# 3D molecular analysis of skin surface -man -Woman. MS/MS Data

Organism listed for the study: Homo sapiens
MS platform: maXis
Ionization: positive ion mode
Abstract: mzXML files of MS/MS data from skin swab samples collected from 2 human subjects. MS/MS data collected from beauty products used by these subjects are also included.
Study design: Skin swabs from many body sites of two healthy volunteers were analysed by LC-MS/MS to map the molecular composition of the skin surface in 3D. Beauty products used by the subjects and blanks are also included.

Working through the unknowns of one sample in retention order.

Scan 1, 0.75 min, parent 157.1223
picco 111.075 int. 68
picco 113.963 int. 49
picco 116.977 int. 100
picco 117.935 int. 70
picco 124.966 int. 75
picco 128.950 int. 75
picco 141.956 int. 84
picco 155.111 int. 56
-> Best ion formula, uncertain: C9H17O2+. Much of the strong signal is not assigned to this ion.

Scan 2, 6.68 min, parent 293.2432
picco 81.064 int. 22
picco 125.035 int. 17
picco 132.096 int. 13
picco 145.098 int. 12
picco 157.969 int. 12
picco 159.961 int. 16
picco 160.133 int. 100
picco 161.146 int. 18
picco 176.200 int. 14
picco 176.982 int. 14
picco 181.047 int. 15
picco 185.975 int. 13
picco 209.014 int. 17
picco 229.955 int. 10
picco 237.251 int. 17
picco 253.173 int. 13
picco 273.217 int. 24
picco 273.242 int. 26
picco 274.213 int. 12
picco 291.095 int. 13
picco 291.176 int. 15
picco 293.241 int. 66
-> [M+H]+ of C14H32N2O4; best candidate, uncertain: Edetol, CC(O)CN(CCN(CC(C)O)CC(C)O)CC(C)O.

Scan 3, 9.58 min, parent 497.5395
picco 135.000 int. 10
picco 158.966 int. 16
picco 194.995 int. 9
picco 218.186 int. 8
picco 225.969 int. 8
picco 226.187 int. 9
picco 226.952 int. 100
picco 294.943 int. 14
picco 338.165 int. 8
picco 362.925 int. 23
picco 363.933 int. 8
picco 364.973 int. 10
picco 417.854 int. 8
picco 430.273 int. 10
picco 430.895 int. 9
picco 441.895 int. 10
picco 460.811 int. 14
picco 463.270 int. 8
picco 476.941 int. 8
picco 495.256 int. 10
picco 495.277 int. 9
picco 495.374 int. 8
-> Reads as inorganic or metal-containing ion. Confidence 0.65.

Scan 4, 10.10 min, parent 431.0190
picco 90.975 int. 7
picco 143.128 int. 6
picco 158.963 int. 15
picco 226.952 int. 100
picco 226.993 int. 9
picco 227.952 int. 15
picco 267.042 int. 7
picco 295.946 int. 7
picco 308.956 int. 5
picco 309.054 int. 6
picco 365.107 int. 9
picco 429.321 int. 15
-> Reads as inorganic or metal-containing ion. Confidence 0.80.

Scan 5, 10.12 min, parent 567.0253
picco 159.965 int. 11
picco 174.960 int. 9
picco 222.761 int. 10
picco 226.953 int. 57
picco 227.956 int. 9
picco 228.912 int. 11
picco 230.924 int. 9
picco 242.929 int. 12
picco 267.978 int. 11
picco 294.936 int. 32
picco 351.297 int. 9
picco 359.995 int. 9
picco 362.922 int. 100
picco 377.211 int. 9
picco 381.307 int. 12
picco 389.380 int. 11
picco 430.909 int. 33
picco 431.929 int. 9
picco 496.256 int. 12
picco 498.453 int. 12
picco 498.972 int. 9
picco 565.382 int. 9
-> Reads as inorganic or metal-containing ion. Confidence 0.65.

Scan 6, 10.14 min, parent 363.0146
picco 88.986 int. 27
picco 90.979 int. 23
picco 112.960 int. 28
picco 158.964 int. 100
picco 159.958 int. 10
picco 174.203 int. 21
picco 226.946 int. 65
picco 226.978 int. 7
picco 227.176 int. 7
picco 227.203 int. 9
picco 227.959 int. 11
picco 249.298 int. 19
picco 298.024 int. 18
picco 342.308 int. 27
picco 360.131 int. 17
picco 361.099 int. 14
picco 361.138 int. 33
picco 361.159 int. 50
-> Reads as inorganic or metal-containing ion. This scan alone may not settle the call. Confidence 0.74.
